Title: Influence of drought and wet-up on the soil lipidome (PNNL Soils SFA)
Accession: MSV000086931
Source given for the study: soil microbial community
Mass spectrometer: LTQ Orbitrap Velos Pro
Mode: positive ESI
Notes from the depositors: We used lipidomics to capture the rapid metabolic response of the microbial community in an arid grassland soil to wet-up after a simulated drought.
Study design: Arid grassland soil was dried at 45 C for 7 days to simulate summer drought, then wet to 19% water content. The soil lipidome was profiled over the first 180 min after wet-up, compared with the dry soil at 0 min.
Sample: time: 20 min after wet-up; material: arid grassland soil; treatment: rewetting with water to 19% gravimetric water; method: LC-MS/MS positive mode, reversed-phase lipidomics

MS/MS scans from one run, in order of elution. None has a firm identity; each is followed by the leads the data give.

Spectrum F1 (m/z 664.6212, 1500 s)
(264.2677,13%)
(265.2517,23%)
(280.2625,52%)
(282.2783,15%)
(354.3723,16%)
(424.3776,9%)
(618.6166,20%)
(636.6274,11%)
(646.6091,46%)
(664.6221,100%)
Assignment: Probably Cer 42:2;O3, C42H81NO4, as [M+H]+. (p = 0.86).
Peak assignments: 664.6221: C42H82NO4+ precursor; 646.6091: C42H80NO3+ (loss of H2O); 636.6274: C41H82NO3+ (loss of CO); 618.6166: C41H80NO2+ (loss of CH2O2); 424.3776: C26H50NO3+; 354.3723: C23H48NO+; 282.2783: C18H36NO+; 280.2625: C18H34NO+; 265.2517: C18H33O+; 264.2677: C18H34N+

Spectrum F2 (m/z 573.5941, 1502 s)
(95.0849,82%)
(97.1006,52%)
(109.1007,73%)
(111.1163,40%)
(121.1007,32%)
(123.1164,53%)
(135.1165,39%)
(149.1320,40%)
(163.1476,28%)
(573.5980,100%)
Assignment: Likely formula C40H76O ([M+H]+, ion C40H77O+). (p = 0.71).
Possible structures (probability): 0.32 tetraconta-16,23-dien-3-one, CCCCCCCCCCCCCCCCC=CCCCCCC=CCCCCCCCCCCCCC(=O)CC as [M+H]+; 0.07 CC(=CC(O)C(O)C=C(C)CCCC(C)CCCC(C)CCCC(C)C)CCCC(C)CCCC(C)CCCC(C)C as [M+H-H2O]+; 0.61 something else
Peak assignments: 573.5980: C40H77O+ precursor; 163.1476: C12H19+; 149.1320: C11H17+; 135.1165: C10H15+; 123.1164: C9H15+; 121.1007: C9H13+; 111.1163: C8H15+; 109.1007: C8H13+; 97.1006: C7H13+; 95.0849: C7H11+

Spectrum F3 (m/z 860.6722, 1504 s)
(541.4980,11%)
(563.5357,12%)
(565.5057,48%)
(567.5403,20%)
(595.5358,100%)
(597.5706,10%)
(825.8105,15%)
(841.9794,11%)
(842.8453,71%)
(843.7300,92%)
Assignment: Best ion formula, uncertain: C55H90NO6+.

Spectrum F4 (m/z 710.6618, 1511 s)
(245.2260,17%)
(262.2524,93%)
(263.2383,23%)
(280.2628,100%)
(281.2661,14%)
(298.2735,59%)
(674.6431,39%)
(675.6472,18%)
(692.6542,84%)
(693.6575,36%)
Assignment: Likely formula C44H87NO5 ([M+H]+, ion C44H88NO5+). Class: Sphingolipids. (p = 0.96).
Peak assignments: 692.6542: C44H86NO4+ (loss of H2O); 674.6431: C44H84NO3+ (loss of 2 H2O); 298.2735: C18H36NO2+; 280.2628: C18H34NO+; 262.2524: C18H32N+; 245.2260: C18H29+

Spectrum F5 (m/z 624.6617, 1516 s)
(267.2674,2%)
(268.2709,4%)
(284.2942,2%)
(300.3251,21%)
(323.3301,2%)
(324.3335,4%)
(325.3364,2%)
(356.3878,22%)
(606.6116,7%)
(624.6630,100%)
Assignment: Best ion formula, uncertain: C41H86NO2+. This scan alone may not settle the call. (p = 0.79).
Peak assignments: 624.6630: C41H86NO2+ precursor; 356.3878: C23H50NO+; 323.3301: C22H43O+; 300.3251: C19H42NO+; 284.2942: C18H38NO+; 267.2674: C18H35O+

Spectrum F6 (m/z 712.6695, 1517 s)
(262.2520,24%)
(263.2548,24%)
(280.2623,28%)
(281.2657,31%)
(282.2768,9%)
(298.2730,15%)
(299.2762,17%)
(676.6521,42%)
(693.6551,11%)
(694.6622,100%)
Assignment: Ion formula C44H88NO5+; adduct and structure open. What was isolated is the M+2 isotope of that ion.

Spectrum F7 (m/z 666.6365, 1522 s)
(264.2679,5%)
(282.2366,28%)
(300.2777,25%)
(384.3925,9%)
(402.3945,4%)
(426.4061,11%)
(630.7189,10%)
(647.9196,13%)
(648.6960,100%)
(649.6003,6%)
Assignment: Best ion formula, uncertain: C42H84NO4+.

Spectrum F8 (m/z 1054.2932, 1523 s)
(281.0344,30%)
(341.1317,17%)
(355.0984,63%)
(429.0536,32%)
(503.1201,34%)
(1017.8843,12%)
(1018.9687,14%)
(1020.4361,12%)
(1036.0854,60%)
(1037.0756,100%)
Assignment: Likely siloxane background ion. This scan alone may not settle the call. (p = 0.93)

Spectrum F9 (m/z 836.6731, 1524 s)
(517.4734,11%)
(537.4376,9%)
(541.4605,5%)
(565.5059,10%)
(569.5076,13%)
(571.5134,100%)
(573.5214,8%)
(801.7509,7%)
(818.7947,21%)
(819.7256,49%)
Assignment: Best ion formula, uncertain: C53H90NO6+. (p = 0.58).
Peak assignments: 573.5214: C38H69O3+; 569.5076: C42H65+; 541.4605: C36H61O3+; 517.4734: C38H61+

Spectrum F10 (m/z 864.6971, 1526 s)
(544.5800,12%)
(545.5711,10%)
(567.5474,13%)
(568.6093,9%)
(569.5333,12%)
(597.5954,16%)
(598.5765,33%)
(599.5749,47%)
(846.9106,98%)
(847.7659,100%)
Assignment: Best ion formula, uncertain: C55H92NO6+. What was isolated is the M+2 isotope of that ion.

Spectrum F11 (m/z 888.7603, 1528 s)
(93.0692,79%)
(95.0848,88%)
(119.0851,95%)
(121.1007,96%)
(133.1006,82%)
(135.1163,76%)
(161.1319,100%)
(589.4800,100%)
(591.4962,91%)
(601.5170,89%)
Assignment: Small ions: 161.1319 C12H17+, 135.1163 C10H15+, 133.1006 C10H13+, 121.1007 C9H13+, 119.0851 C9H11+, 95.0848 C7H11+, 93.0692 C7H9+. No confident formula. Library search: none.

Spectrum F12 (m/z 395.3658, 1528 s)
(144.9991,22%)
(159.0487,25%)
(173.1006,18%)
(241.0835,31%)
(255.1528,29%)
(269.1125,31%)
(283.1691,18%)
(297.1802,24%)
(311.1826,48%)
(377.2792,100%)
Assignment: Best ion formula, uncertain: C29H47+. This scan alone may not settle the call. Much of the strong signal is not assigned to this ion.

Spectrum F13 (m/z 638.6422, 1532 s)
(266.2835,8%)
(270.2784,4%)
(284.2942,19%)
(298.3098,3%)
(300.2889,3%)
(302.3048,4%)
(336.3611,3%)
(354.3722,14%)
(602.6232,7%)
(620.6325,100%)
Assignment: Probably Cer 41:0;O2, C41H83NO3, as [M+H]+. (p = 0.81).
Peak assignments: 620.6325: C41H82NO2+ (loss of H2O); 602.6232: C41H80NO+ (loss of 2 H2O); 354.3722: C23H48NO+; 284.2942: C18H38NO+; 266.2835: C18H36N+

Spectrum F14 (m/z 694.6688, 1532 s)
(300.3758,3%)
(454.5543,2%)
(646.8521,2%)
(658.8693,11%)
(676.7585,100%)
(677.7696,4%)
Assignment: Ion formula C44H88NO4+; adduct and structure open. This scan alone may not settle the call. Much of the strong signal is not assigned to this ion.

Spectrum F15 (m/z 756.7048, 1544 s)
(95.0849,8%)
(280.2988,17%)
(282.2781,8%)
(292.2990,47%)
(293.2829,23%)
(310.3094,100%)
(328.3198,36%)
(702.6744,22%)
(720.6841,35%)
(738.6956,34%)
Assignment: Probably Cer 46:0;O5, C46H93NO6, as [M+H]+. (p = 0.77).
Peak assignments: 738.6956: C46H92NO5+ (loss of H2O); 720.6841: C46H90NO4+ (loss of 2 H2O); 702.6744: C46H88NO3+ (loss of 3 H2O); 328.3198: C20H42NO2+; 310.3094: C20H40NO+; 293.2829: C20H37O+; 292.2990: C20H38N+; 282.2781: C18H36NO+; 280.2988: C19H38N+; 95.0849: C7H11+

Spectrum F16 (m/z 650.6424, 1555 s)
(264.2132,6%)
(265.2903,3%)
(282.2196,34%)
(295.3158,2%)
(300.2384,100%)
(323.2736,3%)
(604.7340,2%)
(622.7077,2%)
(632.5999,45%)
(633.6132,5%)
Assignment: Ion formula C42H84NO3+; adduct and structure open. This scan alone may not settle the call.

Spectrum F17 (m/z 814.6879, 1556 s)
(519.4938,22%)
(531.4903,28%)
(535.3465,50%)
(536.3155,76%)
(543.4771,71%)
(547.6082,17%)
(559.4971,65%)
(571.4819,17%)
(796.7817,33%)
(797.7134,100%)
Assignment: Best ion formula, uncertain: C51H92NO6+.

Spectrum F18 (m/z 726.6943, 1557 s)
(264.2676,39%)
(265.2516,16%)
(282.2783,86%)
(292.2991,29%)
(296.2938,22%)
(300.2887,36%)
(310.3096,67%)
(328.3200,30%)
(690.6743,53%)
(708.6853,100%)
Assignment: Probably Cer 45:0;O4, C45H91NO5, as [M+H]+. (p = 0.89).
Peak assignments: 708.6853: C45H90NO4+ (loss of H2O); 690.6743: C45H88NO3+ (loss of 2 H2O); 328.3200: C20H42NO2+; 310.3096: C20H40NO+; 300.2887: C18H38NO2+; 296.2938: C19H38NO+; 292.2991: C20H38N+; 282.2783: C18H36NO+; 265.2516: C18H33O+; 264.2676: C18H34N+

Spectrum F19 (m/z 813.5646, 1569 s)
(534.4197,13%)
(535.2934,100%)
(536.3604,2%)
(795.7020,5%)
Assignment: Likely formula C53H72N4O3 ([M+H]+, ion C53H73N4O3+). This scan alone may not settle the call. (p = 0.77).
Possible structures for C53H72N4O3 [M+H]+ (probability): 0.33 C=CC1=C(C)C2=NC1=CC1=NC(=CC3=C(C)C4=C(O)CC(=C5NC(=C2)C(C)C5CCC(=O)OCC=C(C)CCCC(C)CCCC(C)CCCC(C)C)C4=N3)C(CC)=C1C; 0.67 something else
Peak assignments: 535.2934: C35H39N2O3+; 534.4197: C40H54+•

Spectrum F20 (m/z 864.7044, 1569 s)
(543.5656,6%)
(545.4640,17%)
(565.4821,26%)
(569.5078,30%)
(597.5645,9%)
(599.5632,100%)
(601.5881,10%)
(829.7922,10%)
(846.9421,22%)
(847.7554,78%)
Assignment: Best ion formula, uncertain: C55H94NO6+. (p = 0.80).
Peak assignments: 601.5881: C41H77O2+; 599.5632: C40H73NO2+•; 569.5078: C42H65+; 565.4821: C35H65O5+

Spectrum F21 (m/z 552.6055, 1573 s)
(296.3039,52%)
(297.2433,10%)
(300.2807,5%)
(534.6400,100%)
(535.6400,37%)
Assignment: Best ion formula, uncertain: C37H78NO+. This scan alone may not settle the call.

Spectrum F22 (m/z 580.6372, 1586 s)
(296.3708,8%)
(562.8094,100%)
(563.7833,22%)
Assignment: Likely inorganic or metal-containing ion. This scan alone may not settle the call. (p = 0.78)

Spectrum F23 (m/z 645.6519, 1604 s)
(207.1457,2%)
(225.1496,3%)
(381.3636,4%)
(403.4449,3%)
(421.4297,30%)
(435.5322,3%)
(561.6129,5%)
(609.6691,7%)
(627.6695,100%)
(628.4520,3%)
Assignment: Ion formula C44H85O2+; adduct and structure open. This scan alone may not settle the call. Much of the strong signal is not assigned to this ion.

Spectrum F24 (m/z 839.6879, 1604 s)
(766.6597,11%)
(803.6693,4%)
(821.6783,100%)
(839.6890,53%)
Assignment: Best ion formula, uncertain: C57H91O4+. Class: Prenol lipids. (p = 0.68).
Peak assignments: 839.6890: C57H91O4+ precursor; 821.6783: C57H89O3+ (loss of H2O); 766.6597: C54H86O2+•

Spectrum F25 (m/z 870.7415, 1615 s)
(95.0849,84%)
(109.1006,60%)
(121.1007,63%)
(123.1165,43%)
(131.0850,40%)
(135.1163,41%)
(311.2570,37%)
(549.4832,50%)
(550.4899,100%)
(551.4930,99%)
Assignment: Best ion formula, uncertain: C55H98NO6+. What was isolated is the M+2 isotope of that ion. (p = 0.72)

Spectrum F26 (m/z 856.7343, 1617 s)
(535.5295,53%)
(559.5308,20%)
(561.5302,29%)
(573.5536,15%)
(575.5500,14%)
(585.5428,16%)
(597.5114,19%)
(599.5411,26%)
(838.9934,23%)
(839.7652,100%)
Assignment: Best ion formula, uncertain: C54H98NO6+.

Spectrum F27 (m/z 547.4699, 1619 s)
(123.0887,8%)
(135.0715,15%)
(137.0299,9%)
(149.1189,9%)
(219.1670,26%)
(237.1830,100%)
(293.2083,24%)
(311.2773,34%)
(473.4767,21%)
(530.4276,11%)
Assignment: Ion formula C35H63O4+; adduct and structure open. This scan alone may not settle the call.

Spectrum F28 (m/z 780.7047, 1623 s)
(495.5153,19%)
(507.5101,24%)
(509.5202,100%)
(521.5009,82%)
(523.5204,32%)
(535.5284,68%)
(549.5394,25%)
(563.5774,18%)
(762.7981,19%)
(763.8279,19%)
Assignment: Ion formula C48H94NO6+; adduct and structure open. This scan alone may not settle the call.

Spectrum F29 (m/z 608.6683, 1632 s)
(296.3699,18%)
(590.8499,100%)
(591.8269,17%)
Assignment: Best ion formula, uncertain: C41H86NO+.

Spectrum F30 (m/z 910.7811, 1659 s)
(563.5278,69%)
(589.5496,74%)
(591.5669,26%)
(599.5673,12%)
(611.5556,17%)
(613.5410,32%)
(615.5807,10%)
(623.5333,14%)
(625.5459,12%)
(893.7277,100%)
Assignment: Best ion formula, uncertain: C58H104NO6+.

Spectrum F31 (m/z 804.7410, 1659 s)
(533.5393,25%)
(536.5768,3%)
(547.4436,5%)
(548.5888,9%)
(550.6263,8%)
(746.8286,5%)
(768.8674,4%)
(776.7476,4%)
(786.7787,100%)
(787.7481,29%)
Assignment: Best ion formula, uncertain: C51H98NO5+.

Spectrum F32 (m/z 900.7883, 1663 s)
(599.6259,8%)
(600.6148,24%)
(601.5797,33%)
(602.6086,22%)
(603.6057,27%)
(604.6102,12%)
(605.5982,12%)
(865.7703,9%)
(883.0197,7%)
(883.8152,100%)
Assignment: Best ion formula, uncertain: C57H104NO6+. What was isolated is the M+2 isotope of that ion.

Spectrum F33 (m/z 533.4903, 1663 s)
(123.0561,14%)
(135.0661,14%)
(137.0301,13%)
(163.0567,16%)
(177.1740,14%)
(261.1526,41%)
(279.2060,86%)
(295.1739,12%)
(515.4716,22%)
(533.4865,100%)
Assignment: Best ion formula, uncertain: C35H65O3+. This scan alone may not settle the call.

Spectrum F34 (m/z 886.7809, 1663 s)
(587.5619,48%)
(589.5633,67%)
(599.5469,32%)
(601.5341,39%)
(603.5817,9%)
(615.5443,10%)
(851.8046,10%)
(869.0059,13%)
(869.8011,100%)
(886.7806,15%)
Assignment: Best ion formula, uncertain: C56H104NO6+. This scan alone may not settle the call.
